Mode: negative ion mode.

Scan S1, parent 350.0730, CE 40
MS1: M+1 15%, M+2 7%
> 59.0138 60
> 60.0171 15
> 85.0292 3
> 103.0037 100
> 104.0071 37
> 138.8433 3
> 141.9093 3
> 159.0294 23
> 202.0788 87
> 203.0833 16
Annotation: No confident formula. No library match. tR 73 s.

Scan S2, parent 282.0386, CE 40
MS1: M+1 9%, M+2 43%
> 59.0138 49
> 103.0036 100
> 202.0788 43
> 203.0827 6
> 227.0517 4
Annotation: No confident formula. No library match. tR 74 s.

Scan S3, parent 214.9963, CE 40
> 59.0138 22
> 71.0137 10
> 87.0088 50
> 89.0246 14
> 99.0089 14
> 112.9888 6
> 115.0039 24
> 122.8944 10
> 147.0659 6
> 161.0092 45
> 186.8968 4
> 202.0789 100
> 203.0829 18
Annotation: No confident formula. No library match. tR 75 s.

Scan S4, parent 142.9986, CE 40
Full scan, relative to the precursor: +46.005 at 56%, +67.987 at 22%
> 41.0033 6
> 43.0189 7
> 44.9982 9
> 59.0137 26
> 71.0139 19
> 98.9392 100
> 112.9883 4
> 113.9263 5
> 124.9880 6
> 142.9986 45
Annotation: Ion C5H3O5-, likely [M-H]- of C5H4O5; structure open. Some main peaks are unassigned, so the spectrum may be mixed. tR 75 s.

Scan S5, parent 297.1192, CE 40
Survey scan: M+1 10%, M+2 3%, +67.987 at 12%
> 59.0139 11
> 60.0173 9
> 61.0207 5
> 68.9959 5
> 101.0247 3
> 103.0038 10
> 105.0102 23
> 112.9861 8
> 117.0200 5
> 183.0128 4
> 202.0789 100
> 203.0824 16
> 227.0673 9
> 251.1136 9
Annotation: Tentative composition C11H21O9-. This spectrum alone may not be enough to confirm it. Some main peaks are unassigned, so the spectrum may be mixed. tR 76 s.

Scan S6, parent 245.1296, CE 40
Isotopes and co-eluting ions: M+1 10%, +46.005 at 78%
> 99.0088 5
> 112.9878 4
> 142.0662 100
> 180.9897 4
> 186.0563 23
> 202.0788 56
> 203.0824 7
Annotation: Tentative composition C14H17N2O2-. Estimated probability 0.67. tR 76 s.
Peaks:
- 186.0563 C11H8NO2- (loss of C3H9N)
- 142.0662 C10H8N- (loss of C4H9NO2)

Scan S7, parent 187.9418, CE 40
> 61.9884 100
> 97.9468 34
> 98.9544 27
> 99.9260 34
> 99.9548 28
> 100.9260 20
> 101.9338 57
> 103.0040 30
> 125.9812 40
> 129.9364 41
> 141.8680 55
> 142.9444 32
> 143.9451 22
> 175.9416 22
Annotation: Likely inorganic or metal-containing ion. Estimated probability 0.65. tR 77 s.

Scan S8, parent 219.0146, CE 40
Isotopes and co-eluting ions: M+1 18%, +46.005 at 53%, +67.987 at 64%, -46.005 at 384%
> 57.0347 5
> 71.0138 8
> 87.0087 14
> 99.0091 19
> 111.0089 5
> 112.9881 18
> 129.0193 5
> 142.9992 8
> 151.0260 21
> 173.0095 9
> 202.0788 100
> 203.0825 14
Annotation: The ion is C7H7O8-. Some main peaks are unassigned, so the spectrum may be mixed. tR 77 s.

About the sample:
MS platform: Thermo Orbitrap Exploris 240
Run type: pooled QC
This injection: material: Plant; chromatography: HILIC; Acquity BEH (50 mm length × 2.1 mm i.d. 1.7 µm particle size); treatment factor: No Treatment
Project: Untargeted analysis of Gastrolobium bilobum
Accession: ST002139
